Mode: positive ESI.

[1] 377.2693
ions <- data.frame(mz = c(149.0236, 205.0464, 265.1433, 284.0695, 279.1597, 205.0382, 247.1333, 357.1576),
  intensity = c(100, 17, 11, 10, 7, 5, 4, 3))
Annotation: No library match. Tentative formulas, best first: C23H37O4+ 0.39. Retention time: 36.0 min.

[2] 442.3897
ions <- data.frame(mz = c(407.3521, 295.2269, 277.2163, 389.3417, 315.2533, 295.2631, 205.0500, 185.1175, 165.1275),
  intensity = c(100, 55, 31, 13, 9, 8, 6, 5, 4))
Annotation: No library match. Tentative formulas, best first: C26H52NO4+ 0.43. Mass differences fit H2O + NH3 to 407.3521. Retention time: 36.1 min.

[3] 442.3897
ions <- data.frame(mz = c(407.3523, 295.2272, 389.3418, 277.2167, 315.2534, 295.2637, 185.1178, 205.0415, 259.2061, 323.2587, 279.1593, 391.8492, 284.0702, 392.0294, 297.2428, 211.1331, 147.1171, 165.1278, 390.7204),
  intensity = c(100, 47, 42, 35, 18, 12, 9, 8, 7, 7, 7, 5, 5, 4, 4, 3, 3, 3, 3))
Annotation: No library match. Tentative formulas, best first: C26H52NO4+ 0.42. Mass differences fit H2O + NH3 to 407.3523. Retention time: 36.7 min.

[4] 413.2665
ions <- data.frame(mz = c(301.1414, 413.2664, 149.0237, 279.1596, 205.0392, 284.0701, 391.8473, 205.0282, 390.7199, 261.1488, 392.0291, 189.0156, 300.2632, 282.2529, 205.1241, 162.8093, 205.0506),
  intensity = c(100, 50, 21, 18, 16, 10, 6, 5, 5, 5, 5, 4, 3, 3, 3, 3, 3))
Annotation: Best ion formula, uncertain: C24H38NaO4+. Likely class: Benzene and substituted derivatives. Retention time: 37.2 min.
Peak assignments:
- 413.2664 precursor
- 301.1414 C16H22NaO4+
- 279.1596 C16H23O4+
- 261.1488 C16H21O3+

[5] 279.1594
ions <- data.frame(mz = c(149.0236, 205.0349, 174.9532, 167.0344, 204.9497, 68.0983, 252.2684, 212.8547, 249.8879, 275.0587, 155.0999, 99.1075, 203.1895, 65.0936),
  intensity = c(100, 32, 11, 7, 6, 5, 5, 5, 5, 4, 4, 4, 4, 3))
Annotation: C16H23O4+; most likely C16H22O4 as [M+H]+. No structure assigned. This scan alone may not settle the call. Retention time: 38.9 min.
Peak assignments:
- 167.0344 C8H7O4+

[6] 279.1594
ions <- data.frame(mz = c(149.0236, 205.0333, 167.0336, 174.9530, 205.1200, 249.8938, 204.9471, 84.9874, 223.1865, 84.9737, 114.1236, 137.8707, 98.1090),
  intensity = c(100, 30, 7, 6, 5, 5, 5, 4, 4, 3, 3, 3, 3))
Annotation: C16H23O4+; most likely C16H22O4 as [M+H]+. No structure assigned. This scan alone may not settle the call. Retention time: 39.4 min.
Peak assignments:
- 167.0336 C8H7O4+

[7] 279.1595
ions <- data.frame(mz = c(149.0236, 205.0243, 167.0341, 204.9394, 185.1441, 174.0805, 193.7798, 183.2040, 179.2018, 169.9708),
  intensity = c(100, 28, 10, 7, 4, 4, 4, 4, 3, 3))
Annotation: Best ion formula, uncertain: C16H23O4+. Likely class: Benzene and substituted derivatives. This scan alone may not settle the call. Retention time: 40.0 min.
Peak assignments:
- 167.0341 C8H7O4+
Candidates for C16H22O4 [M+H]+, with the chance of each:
- Dibutyl phthalate, CCCCOC(=O)c1ccccc1C(=O)OCCCC (0.09)
- Diisobutyl phthalate, CC(C)COC(=O)c1ccccc1C(=O)OCC(C)C (0.03)
- none of these (0.88)

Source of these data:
Sample origin: Chlorella sorokiniana
Instrument: LTQ Orbitrap
Extract: ethyl acetate
Material: culture
Title: Thesis - Chapter 3: Extraction Solvent
